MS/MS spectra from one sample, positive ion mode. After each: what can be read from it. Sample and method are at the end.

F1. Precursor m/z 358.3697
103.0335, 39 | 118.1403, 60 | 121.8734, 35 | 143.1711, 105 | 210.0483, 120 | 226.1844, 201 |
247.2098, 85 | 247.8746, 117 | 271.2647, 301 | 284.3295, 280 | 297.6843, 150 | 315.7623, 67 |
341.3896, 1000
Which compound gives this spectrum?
Best ion formula, uncertain: C22H48NO2+. It comes off at 18.2 min.

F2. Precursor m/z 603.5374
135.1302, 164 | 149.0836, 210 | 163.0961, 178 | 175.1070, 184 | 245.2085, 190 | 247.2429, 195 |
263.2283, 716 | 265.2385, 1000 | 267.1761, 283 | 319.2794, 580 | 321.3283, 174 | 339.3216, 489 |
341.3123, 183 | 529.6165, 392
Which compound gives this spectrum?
Ion formula C39H71O4+; adduct and structure open. This scan alone may not settle the call. Some main peaks are unassigned, so the spectrum may be mixed. It comes off at 17.5 min.

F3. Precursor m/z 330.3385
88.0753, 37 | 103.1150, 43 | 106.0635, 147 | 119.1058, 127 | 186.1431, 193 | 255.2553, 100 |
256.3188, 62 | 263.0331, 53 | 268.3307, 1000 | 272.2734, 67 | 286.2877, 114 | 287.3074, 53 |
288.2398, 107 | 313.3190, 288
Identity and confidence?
C20H44NO2+; most likely C20H40O2 as [M+NH4]+. No structure assigned. Some main peaks are unassigned, so the spectrum may be mixed. It comes off at 18.0 min.

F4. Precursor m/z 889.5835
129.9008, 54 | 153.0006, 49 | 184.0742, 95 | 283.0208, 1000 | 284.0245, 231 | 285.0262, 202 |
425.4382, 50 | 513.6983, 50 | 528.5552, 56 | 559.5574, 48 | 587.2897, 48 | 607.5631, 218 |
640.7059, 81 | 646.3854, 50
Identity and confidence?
Best ion formula, uncertain: C47H86O13P+. This scan alone may not settle the call. It comes off at 18.7 min.

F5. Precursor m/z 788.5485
95.0860, 128 (C7H11+) | 120.9670, 107 | 146.9825, 346 | 164.0091, 202 | 184.0743, 524 (C5H15NO4P+) | 339.2903, 107 (C21H39O3+) |
545.4597, 137 (C35H61O4+) | 603.5384, 1000 (C39H71O4+) | 605.5041, 140 | 625.5191, 99 (C34H74O7P+) | 647.5021, 643 | 669.4549, 115 (C37H66O8P+) |
728.5233, 144 | 729.4863, 196
Identity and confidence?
C42H79NO10P+; most likely C42H78NO10P as [M+H]+. No structure assigned. Likely class: Glycerophospholipids. It comes off at 18.3 min.

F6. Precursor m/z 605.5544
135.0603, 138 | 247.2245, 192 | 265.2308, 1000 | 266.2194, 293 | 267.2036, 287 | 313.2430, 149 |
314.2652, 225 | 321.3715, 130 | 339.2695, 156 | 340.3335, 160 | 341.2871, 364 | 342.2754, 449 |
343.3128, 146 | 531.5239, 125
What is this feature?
Ion formula C39H73O4+; adduct and structure open. This scan alone may not settle the call. Some main peaks are unassigned, so the spectrum may be mixed. It comes off at 17.7 min.

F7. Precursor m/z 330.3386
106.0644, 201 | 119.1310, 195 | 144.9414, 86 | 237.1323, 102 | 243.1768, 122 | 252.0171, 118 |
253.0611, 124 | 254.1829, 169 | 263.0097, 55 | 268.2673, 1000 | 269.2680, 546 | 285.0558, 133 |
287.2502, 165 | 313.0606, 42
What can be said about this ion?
Best ion formula, uncertain: C20H44NO2+. Some main peaks are unassigned, so the spectrum may be mixed. It comes off at 17.9 min.

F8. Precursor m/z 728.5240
146.9827, 1000 (C2H5NaO4P+) | 441.2401, 33 | 523.4753, 463 (C33H63O4+) | 545.4574, 501 (C33H62NaO4+) | 669.4506, 230 (C35H67NaO8P+ (C3H9N lost)) | 728.5231, 103 (precursor)
Annotation?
C38H76NNaO8P+; most likely C38H76NO8P as [M+Na]+. No structure assigned. Likely class: Glycerophospholipids. It comes off at 18.3 min.

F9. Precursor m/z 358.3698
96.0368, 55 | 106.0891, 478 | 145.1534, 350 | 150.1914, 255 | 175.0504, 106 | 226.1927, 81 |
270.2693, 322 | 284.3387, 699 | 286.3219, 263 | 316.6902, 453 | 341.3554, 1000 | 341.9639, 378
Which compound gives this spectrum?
Best ion formula, uncertain: C22H48NO2+. It comes off at 18.4 min.

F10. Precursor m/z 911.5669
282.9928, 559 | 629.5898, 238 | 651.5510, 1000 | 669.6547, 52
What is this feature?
C47H85NaO13P+; most likely C47H85O13P as [M+Na]+. No structure assigned. This scan alone may not settle the call. It comes off at 18.2 min.

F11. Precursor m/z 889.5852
341.3663, 48 | 345.2602, 81 (C26H33+) | 629.5335, 1000 (C44H69O2+) | 630.2585, 82 | 804.5478, 171 | 870.6700, 54 |
871.5329, 108
Best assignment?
Tentatively the lipid PI 38:3 (C47H85O13P, [M+H]+). This scan alone may not settle the call. It comes off at 18.1 min.

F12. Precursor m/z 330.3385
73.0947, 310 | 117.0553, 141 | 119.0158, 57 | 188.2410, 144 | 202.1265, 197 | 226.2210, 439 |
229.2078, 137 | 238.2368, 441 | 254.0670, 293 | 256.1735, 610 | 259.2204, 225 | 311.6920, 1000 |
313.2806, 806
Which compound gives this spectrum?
Best ion formula, uncertain: C20H44NO2+. Some main peaks are unassigned, so the spectrum may be mixed. It comes off at 17.5 min.

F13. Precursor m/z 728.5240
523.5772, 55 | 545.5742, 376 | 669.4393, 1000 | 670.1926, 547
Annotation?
Best ion formula, uncertain: C38H76NNaO8P+. It comes off at 18.3 min.

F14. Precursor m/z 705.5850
184.0521, 1000 (C12H8O2+•) | 185.0316, 316 | 186.0457, 156 | 687.5494, 140
What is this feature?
Best ion formula, uncertain: C47H77O4+. It comes off at 18.6 min.

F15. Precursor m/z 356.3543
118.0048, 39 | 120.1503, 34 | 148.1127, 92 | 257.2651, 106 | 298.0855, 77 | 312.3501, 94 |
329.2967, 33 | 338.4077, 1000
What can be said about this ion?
Ion formula C22H46NO2+; adduct and structure open. Some main peaks are unassigned, so the spectrum may be mixed. It comes off at 17.8 min.

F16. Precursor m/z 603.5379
95.0861, 235 (C7H11+) | 97.1018, 105 (C7H13+) | 109.1018, 153 (C8H13+) | 111.1175, 55 (C8H15+) | 121.1019, 88 (C9H13+) | 123.1176, 72 (C9H15+) |
135.1177, 80 (C10H15+) | 137.1334, 51 (C10H17+) | 149.1334, 43 (C11H17+) | 247.2437, 50 (C18H31+) | 263.2386, 37 (C18H31O+) | 265.2543, 105 (C18H33O+) |
341.3069, 41 (C21H41O3+) | 603.5384, 1000 (precursor)
What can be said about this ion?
C39H71O4+; most likely C39H72O5 as [M+H-H2O]+. No structure assigned. Likely class: Glycerolipids. It comes off at 17.6 min.

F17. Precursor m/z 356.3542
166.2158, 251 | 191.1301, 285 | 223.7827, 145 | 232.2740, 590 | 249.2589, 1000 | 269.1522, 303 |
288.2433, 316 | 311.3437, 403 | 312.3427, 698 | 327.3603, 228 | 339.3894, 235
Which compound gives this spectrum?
Best ion formula, uncertain: C22H46NO2+. It comes off at 18.0 min.

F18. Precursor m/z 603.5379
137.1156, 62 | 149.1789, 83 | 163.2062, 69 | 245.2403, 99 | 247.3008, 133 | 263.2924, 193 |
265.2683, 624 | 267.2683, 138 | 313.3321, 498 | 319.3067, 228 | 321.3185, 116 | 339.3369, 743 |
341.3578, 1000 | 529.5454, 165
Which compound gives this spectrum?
Best ion formula, uncertain: C39H71O4+. Some main peaks are unassigned, so the spectrum may be mixed. It comes off at 17.6 min.

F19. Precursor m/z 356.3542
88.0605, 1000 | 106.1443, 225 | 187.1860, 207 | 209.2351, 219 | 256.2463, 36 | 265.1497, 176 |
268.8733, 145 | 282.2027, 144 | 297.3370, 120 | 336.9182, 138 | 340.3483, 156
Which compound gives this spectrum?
Best ion formula, uncertain: C22H46NO2+. Some main peaks are unassigned, so the spectrum may be mixed. It comes off at 18.1 min.

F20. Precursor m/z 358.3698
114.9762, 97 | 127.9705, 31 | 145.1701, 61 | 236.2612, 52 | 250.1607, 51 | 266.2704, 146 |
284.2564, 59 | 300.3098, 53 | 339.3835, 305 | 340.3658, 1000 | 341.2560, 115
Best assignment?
Ion formula C22H48NO2+; adduct and structure open. This scan alone may not settle the call. It comes off at 17.5 min.

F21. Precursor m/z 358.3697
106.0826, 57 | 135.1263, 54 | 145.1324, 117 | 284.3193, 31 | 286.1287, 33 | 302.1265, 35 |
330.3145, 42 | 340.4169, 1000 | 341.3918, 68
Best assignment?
Best ion formula, uncertain: C22H48NO2+. Some main peaks are unassigned, so the spectrum may be mixed. It comes off at 18.0 min.

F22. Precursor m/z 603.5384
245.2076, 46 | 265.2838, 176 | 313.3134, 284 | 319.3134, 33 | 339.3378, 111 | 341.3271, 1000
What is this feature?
Best ion formula, uncertain: C39H71O4+. This scan alone may not settle the call. Some main peaks are unassigned, so the spectrum may be mixed. It comes off at 17.8 min.

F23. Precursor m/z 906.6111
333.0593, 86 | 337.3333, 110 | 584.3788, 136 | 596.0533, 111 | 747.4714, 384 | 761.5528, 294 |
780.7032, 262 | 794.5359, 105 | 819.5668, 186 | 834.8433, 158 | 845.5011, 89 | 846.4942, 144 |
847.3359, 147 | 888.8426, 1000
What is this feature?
Best ion formula, uncertain: C47H89NO13P+. Some main peaks are unassigned, so the spectrum may be mixed. It comes off at 18.1 min.

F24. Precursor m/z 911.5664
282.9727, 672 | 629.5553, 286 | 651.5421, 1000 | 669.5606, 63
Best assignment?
Best ion formula, uncertain: C47H85NaO13P+. This scan alone may not settle the call. It comes off at 17.9 min.

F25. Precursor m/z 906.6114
233.1895, 38 | 524.2469, 48 | 747.4845, 1000 (C39H72O11P+) | 752.7175, 38 | 761.5562, 121 (C38H82O12P+) | 766.5259, 38 |
805.4680, 37 | 819.5317, 118 (C42H78NO12P+•) | 846.6204, 102 | 847.6884, 60 | 848.6627, 110 | 853.6446, 64 |
862.5810, 70 | 870.6206, 79
Which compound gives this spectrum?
Tentatively the lipid PI 38:3 (C47H85O13P, [M+NH4]+). This scan alone may not settle the call. It comes off at 18.2 min.

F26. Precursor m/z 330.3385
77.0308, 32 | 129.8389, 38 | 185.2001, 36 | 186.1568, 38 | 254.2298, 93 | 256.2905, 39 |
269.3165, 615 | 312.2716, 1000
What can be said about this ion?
Ion formula C20H44NO2+; adduct and structure open. Some main peaks are unassigned, so the spectrum may be mixed. It comes off at 18.3 min.

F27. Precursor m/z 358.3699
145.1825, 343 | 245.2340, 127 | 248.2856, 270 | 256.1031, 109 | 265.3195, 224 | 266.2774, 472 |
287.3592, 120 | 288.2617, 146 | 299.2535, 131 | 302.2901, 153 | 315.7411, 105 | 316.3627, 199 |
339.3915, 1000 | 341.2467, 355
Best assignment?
Best ion formula, uncertain: C22H48NO2+. It comes off at 17.7 min.

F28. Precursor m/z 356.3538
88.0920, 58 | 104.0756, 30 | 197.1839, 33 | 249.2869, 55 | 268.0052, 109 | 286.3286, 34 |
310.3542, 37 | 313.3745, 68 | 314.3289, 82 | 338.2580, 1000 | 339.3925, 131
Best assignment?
Ion formula C22H46NO2+; adduct and structure open. This scan alone may not settle the call. Some main peaks are unassigned, so the spectrum may be mixed. It comes off at 17.5 min.

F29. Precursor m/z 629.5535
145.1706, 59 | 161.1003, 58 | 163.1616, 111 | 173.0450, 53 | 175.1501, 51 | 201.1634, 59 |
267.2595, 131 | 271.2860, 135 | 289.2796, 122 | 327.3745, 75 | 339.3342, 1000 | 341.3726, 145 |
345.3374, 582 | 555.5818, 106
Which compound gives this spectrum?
Ion formula C41H73O4+; adduct and structure open. This scan alone may not settle the call. Some main peaks are unassigned, so the spectrum may be mixed. It comes off at 17.9 min.

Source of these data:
Sample origin: Homo sapiens
Acquired on: LTQ Orbitrap Velos
Sample: treatment: viral protein NSP7 plasmid; material: cells; strain: HEK293T; time: 48 h
Study: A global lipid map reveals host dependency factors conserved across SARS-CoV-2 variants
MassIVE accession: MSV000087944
